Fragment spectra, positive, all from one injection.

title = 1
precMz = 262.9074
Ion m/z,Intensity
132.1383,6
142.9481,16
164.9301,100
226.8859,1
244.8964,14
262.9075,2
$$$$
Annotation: Likely inorganic or metal-containing ion.

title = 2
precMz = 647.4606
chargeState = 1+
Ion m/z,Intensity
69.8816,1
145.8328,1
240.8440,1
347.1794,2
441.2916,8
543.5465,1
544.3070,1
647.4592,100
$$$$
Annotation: [M+H]+ of C42H63O3P; a weak lead is Irgafos 168, CC(C)(C)c1ccc(OP(Oc2ccc(C(C)(C)C)cc2C(C)(C)C)Oc2ccc(C(C)(C)C)cc2C(C)(C)C)c(C(C)(C)C)c1 or something close to it.
Peak formulas, by exact mass: 347.1794 C27H23+ | 647.4592 C42H64O3P+ precursor
Structure candidates for C42H63O3P [M+H]+, most likely first: Irgafos 168, CC(C)(C)c1ccc(OP(Oc2ccc(C(C)(C)C)cc2C(C)(C)C)Oc2ccc(C(C)(C)C)cc2C(C)(C)C)c(C(C)(C)C)c1 (50%) | tris(2,4-dibutylphenyl) phosphite, CCCCc1ccc(OP(Oc2ccc(CCCC)cc2CCCC)Oc2ccc(CCCC)cc2CCCC)c(CCCC)c1 (4%) | tris(2,5-dibutylphenyl) phosphite, CCCCc1ccc(CCCC)c(OP(Oc2cc(CCCC)ccc2CCCC)Oc2cc(CCCC)ccc2CCCC)c1 (4%) | other (42%)

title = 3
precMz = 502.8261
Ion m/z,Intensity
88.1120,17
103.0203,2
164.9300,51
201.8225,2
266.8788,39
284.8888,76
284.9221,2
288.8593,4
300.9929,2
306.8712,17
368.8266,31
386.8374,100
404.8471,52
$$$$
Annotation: Likely inorganic or metal-containing ion.

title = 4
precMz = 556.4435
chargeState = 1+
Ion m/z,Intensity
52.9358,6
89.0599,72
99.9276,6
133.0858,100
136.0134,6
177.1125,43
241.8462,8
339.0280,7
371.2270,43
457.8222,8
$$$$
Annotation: [M+NH4]+ of C28H58O9; probably Octaethylene glycol monododecyl ether, CCCCCCCCCCCCOCCOCCOCCOCCOCCOCCOCCOCCO or a near isomer. Class: Organooxygen compounds.
Peak formulas, by exact mass: 89.0599 C4H9O2+ | 133.0858 C6H13O3+ | 177.1125 C8H17O4+ | 371.2270 C16H35O9+
Structure candidates for C28H58O9 [M+NH4]+, most likely first: Octaethylene glycol monododecyl ether, CCCCCCCCCCCCOCCOCCOCCOCCOCCOCCOCCOCCO (74%) | other (26%)

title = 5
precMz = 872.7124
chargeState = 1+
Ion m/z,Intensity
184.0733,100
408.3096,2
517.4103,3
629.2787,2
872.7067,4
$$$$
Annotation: Ion C50H99NO8P+, likely [M+H]+ of C50H98NO8P; structure open. Class: Glycerophospholipids.
Peak formulas, by exact mass: 184.0733 C5H15NO4P+ | 872.7067 C50H99NO8P+ precursor

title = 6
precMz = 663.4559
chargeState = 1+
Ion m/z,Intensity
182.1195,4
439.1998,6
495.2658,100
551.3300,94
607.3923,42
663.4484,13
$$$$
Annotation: Likely Tris(2,4-di-tert-butylphenyl)phosphate, CC(C)(C)c1ccc(OP(=O)(Oc2ccc(C(C)(C)C)cc2C(C)(C)C)Oc2ccc(C(C)(C)C)cc2C(C)(C)C)c(C(C)(C)C)c1 (C42H63O4P, [M+H]+). Class: Organic phosphoric acids and derivatives.
Peak formulas, by exact mass: 495.2658 C30H40O4P+ | 551.3300 C34H48O4P+ | 607.3923 C38H56O4P+ (C4H8 lost) | 663.4484 C42H64O4P+ precursor
Structure candidates for C42H63O4P [M+H]+, most likely first: Tris(2,4-di-tert-butylphenyl)phosphate, CC(C)(C)c1ccc(OP(=O)(Oc2ccc(C(C)(C)C)cc2C(C)(C)C)Oc2ccc(C(C)(C)C)cc2C(C)(C)C)c(C(C)(C)C)c1 (80%) | tris(3,5-ditert-butylphenyl) phosphate, CC(C)(C)c1cc(OP(=O)(Oc2cc(C(C)(C)C)cc(C(C)(C)C)c2)Oc2cc(C(C)(C)C)cc(C(C)(C)C)c2)cc(C(C)(C)C)c1 (4%) | other (16%)

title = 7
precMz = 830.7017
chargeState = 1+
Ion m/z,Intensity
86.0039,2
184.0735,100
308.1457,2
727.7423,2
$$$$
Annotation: Likely the lipid PC O-40:1 (C48H96NO7P, [M+H]+).
Peak formulas, by exact mass: 184.0735 C5H15NO4P+

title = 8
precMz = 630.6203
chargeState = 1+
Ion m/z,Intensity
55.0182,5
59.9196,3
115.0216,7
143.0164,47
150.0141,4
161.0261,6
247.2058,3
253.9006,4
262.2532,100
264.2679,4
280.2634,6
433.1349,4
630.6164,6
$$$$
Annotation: Tentatively the lipid Cer 42:2;O2 (C42H81NO3, [M+H-H2O]+).
Peak formulas, by exact mass: 55.0182 C3H3O+ | 262.2532 C18H32N+ | 264.2679 C18H34N+ | 280.2634 C18H34NO+ | 630.6164 C42H80NO2+ precursor

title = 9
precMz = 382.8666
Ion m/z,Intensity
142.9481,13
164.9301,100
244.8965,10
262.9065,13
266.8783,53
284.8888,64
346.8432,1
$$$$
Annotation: Likely inorganic or metal-containing ion.

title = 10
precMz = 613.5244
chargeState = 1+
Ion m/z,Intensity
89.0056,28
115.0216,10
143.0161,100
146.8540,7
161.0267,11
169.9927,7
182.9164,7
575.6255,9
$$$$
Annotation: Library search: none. Candidate ion formulas, none certain: C37H73O4S+ (67% of fragment height).

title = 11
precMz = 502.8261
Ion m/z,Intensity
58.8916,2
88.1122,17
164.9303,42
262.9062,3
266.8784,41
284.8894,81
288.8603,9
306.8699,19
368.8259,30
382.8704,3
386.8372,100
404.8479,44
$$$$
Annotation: Likely inorganic or metal-containing ion.

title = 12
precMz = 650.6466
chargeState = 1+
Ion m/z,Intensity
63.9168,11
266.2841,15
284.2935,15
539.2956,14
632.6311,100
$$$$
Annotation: The ion is C42H84NO3+.

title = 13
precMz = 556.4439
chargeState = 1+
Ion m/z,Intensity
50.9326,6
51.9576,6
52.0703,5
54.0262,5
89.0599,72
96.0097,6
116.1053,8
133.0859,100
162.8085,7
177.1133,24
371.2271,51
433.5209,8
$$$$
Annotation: [M+NH4]+ of C28H58O9; probably Octaethylene glycol monododecyl ether, CCCCCCCCCCCCOCCOCCOCCOCCOCCOCCOCCOCCO or a near isomer. Class: Organooxygen compounds.
Peak formulas, by exact mass: 89.0599 C4H9O2+ | 133.0859 C6H13O3+ | 177.1133 C8H17O4+ | 371.2271 C16H35O9+
Structure candidates for C28H58O9 [M+NH4]+, most likely first: Octaethylene glycol monododecyl ether, CCCCCCCCCCCCOCCOCCOCCOCCOCCOCCOCCOCCO (74%) | other (26%)

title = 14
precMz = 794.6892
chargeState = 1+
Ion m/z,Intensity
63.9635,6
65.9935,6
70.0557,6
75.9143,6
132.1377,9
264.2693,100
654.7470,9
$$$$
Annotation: Likely the lipid HexCer 42:1;O2 (C48H93NO8, [M+H-H2O]+).
Peak formulas, by exact mass: 132.1377 C7H18NO+ | 264.2693 C18H34N+

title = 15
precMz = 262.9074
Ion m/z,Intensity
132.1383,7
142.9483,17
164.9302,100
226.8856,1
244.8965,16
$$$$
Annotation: Likely inorganic or metal-containing ion.

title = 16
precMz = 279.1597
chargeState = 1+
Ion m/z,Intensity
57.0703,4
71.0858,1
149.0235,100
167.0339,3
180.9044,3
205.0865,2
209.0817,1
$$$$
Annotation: [M+H]+ of C16H22O4; best candidate, uncertain: MEHP, CCCCC(CC)COC(=O)c1ccccc1C(=O)O. Class: Benzene and substituted derivatives.
Peak formulas, by exact mass: 57.0703 C4H9+ | 149.0235 C8H5O3+
Structure candidates for C16H22O4 [M+H]+, most likely first: MEHP, CCCCC(CC)COC(=O)c1ccccc1C(=O)O (66%) | Octyl hydrogen phthalate, CCCCCCCCOC(=O)c1ccccc1C(=O)O (4%) | other (30%)

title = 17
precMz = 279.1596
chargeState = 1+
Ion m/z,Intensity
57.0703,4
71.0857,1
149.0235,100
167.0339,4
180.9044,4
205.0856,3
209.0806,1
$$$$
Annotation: [M+H]+ of C16H22O4; best candidate, uncertain: MEHP, CCCCC(CC)COC(=O)c1ccccc1C(=O)O. Class: Benzene and substituted derivatives.
Peak formulas, by exact mass: 149.0235 C8H5O3+
Structure candidates for C16H22O4 [M+H]+, most likely first: MEHP, CCCCC(CC)COC(=O)c1ccccc1C(=O)O (66%) | Octyl hydrogen phthalate, CCCCCCCCOC(=O)c1ccccc1C(=O)O (4%) | other (30%)

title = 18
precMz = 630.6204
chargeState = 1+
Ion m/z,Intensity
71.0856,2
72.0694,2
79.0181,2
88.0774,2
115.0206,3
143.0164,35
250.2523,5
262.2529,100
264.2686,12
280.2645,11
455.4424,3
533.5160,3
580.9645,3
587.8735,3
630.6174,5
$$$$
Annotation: Tentatively the lipid Cer 42:2;O2 (C42H81NO3, [M+H-H2O]+).
Peak formulas, by exact mass: 250.2523 C17H32N+ | 262.2529 C18H32N+ | 264.2686 C18H34N+ | 280.2645 C18H34NO+ | 630.6174 C42H80NO2+ precursor

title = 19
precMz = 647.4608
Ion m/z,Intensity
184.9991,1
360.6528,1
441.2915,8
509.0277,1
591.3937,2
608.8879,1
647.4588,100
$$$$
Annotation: [M+H]+ of C42H63O3P; best candidate, uncertain: Irgafos 168, CC(C)(C)c1ccc(OP(Oc2ccc(C(C)(C)C)cc2C(C)(C)C)Oc2ccc(C(C)(C)C)cc2C(C)(C)C)c(C(C)(C)C)c1. Class: Benzene and substituted derivatives.
Structure candidates for C42H63O3P [M+H]+, most likely first: Irgafos 168, CC(C)(C)c1ccc(OP(Oc2ccc(C(C)(C)C)cc2C(C)(C)C)Oc2ccc(C(C)(C)C)cc2C(C)(C)C)c(C(C)(C)C)c1 (66%) | tris(2,5-dibutylphenyl) phosphite, CCCCc1ccc(CCCC)c(OP(Oc2cc(CCCC)ccc2CCCC)Oc2cc(CCCC)ccc2CCCC)c1 (5%) | tris(2,4-dibutylphenyl) phosphite, CCCCc1ccc(OP(Oc2ccc(CCCC)cc2CCCC)Oc2ccc(CCCC)cc2CCCC)c(CCCC)c1 (4%) | other (25%)

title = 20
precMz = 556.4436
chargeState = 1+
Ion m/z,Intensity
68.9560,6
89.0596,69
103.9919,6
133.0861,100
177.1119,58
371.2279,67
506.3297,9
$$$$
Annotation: [M+NH4]+ of C28H58O9; probably Octaethylene glycol monododecyl ether, CCCCCCCCCCCCOCCOCCOCCOCCOCCOCCOCCOCCO or a near isomer. Class: Organooxygen compounds.
Peak formulas, by exact mass: 89.0596 C4H9O2+ | 133.0861 C6H13O3+ | 177.1119 C8H17O4+ | 371.2279 C16H35O9+
Structure candidates for C28H58O9 [M+NH4]+, most likely first: Octaethylene glycol monododecyl ether, CCCCCCCCCCCCOCCOCCOCCOCCOCCOCCOCCOCCO (75%) | other (25%)

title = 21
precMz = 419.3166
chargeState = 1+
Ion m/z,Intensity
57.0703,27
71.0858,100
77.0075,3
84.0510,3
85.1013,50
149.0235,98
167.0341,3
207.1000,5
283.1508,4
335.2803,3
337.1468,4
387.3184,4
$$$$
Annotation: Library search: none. Candidate ion formulas, none certain: C26H43O4+ (72% of fragment height). Under C26H43O4+: main product ions: 149.0235 C8H5O3+, 85.1013 C6H13+, 71.0858 C5H11+, 57.0703 C4H9+.

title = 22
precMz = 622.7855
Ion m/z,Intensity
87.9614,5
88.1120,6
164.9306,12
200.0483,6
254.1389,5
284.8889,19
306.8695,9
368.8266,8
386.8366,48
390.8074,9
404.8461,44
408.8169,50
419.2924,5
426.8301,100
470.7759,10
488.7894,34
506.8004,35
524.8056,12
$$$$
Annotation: Likely inorganic or metal-containing ion.

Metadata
Species: Homo sapiens
Mass spectrometer: Thermo Q Exactive Orbitrap
Preparation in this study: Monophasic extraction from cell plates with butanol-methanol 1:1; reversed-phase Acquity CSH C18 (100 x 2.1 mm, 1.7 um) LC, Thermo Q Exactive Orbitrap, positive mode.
Genotype: wild type control
Extract: butanol-methanol 1:1
Material: prostate cancer cells
Strain: 22Rv1
Sample metadata: condition: 22rv1_CTL
Title: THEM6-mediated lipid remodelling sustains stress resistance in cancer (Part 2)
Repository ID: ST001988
